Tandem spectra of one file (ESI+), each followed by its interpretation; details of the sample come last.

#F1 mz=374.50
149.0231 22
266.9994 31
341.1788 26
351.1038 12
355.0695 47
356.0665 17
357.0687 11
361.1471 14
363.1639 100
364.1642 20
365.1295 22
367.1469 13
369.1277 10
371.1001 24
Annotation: Reads as siloxane background ion. This scan alone may not settle the call. Estimated probability 0.93. tR 356 s.

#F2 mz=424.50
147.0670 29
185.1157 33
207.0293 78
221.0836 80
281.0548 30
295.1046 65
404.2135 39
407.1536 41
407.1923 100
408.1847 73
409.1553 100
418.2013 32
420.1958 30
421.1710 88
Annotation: Reads as siloxane background ion. This scan alone may not settle the call. Estimated probability 0.93. tR 356 s.

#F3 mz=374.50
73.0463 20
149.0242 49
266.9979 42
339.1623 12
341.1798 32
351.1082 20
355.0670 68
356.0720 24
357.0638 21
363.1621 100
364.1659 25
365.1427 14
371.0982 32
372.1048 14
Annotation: Reads as siloxane background ion. This scan alone may not settle the call. Estimated probability 0.93. tR 356 s.

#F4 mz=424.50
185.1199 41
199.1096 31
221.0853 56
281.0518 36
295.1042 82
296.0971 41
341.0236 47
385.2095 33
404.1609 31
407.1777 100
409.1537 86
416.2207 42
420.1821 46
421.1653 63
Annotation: Reads as siloxane background ion. This scan alone may not settle the call. Estimated probability 0.93. tR 356 s.

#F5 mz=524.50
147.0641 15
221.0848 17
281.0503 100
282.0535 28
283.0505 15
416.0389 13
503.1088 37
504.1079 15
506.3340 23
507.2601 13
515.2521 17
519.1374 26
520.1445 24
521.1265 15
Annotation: Reads as siloxane background ion. Estimated probability 0.95. tR 356 s.

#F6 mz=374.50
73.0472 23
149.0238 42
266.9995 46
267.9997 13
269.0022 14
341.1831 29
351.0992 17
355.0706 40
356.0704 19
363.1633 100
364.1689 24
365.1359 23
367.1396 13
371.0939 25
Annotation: Reads as siloxane background ion. This scan alone may not settle the call. Estimated probability 0.93. tR 357 s.

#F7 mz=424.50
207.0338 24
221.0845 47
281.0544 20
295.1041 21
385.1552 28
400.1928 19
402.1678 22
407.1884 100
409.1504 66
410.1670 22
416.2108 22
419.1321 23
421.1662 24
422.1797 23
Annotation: Reads as siloxane background ion. This scan alone may not settle the call. Estimated probability 0.93. tR 357 s.

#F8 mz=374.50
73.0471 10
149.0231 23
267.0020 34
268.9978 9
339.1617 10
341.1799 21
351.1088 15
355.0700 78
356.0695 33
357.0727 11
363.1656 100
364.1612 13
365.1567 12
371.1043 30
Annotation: Reads as siloxane background ion. This scan alone may not settle the call. Estimated probability 0.93. tR 358 s.

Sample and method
Sample origin: Homo sapiens
Mass spectrometer: TripleTOF 5600+
Run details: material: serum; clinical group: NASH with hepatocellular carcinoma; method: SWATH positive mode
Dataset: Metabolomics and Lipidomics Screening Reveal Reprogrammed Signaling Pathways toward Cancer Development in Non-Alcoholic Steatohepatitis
Keywords: NASH, HCC, Cancer, Metabolomics
